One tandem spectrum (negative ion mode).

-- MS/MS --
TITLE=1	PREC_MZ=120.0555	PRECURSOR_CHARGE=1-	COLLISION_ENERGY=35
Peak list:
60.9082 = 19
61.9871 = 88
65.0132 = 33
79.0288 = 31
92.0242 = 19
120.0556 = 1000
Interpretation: Precursor loses C2H4 to 92.0242. Small ions: 92.0242 C4H2N3-, 79.0288 C4H3N2-. Formula: undetermined. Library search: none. RT 742 s.

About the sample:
Instrument: Q Exactive
Preparation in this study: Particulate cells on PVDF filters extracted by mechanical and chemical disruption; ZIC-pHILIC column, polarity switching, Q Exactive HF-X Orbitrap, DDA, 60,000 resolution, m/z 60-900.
Setting: Puget Sound seawater, 8 m depth, summer
Method: HILIC negative mode DDA
Material: marine particulate matter on filter
Treatment: 13C7,15N-labelled homarine
Latitude and longitude as deposited: 48.15 N, 123.01 W
Time: 48 hours
Dose: 90 nM
Study: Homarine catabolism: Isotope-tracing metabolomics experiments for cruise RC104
